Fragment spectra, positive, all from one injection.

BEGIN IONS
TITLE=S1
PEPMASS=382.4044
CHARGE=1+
56.0503 16 C3H6N+
57.0707 29 C4H9+
71.0863 30 C5H11+
74.0608 189 C3H8NO+
81.0706 15 C6H9+
85.1019 19 C6H13+
91.9275 7
91.9334 12
95.0862 14 C7H11+
340.3935 19 C23H50N+
382.4045 999 C25H52NO+ precursor
END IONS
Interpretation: Tentatively N-docosyl-N-methylacetamide, CCCCCCCCCCCCCCCCCCCCCCN(C)C(C)=O or a related isomer (C25H51NO, [M+H]+). Likely class: Carboxylic acids and derivatives. Observed at 760 s.
Ranked candidates for C25H51NO [M+H]+: N-docosyl-N-methylacetamide, CCCCCCCCCCCCCCCCCCCCCCN(C)C(C)=O (69%); none of these (31%)

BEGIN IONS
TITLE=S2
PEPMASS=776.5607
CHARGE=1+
55.0551 47 C4H7+
57.0707 46 C4H9+
67.0550 57 C5H7+
69.0707 142 C5H9+
74.0972 51 C4H12N+
81.0706 65 C6H9+
83.0863 117 C6H11+
86.0970 189 C5H12N+
91.0546 44 C7H7+
93.0705 45 C7H9+
95.0860 55 C7H11+
97.1018 99 C7H13+
116.1437 815 C7H18N+
125.0002 92 C2H6O4P+
146.9818 67
184.0735 999 C5H15NO4P+
185.0773 144
186.0781 48
385.2733 59
386.2780 89
635.5402 224
636.5444 76
END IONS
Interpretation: Best ion formula, uncertain: C45H79NO7P+. Likely class: Glycerophospholipids. A better scan would help confirm this. Observed at 760 s.

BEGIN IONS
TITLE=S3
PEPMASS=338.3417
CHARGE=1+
55.0550 164 C4H7+
57.0708 205 C4H9+
59.0613 50
60.0815 76 C3H10N+
69.0707 380 C5H9+
71.0863 192 C5H11+
81.0705 261 C6H9+
83.0862 331 C6H11+
91.9316 356
93.0703 84 C7H9+
95.0862 329 C7H11+
97.0655 70 C6H9O+
97.1018 320 C7H13+
100.0761 57 C5H10NO+
109.1015 95 C8H13+
111.1171 84 C8H15+
114.0918 182 C6H12NO+
121.1013 187 C9H13+
149.1327 59 C11H17+
303.3037 67 C22H39+
321.3148 191 C22H41O+
338.3415 999 C22H44NO+ precursor
END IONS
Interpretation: Probably FA 22:1 amide, C22H43NO, as [M+H]+. Observed at 760 s.

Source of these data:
Organism: Homo sapiens
Mass spectrometer: Q-Exactive
Preparation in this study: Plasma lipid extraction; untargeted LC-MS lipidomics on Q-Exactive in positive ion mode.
Method: positive mode LC-MS, Q-Exactive
Clinical group: early-stage lung cancer
Material: plasma
Title: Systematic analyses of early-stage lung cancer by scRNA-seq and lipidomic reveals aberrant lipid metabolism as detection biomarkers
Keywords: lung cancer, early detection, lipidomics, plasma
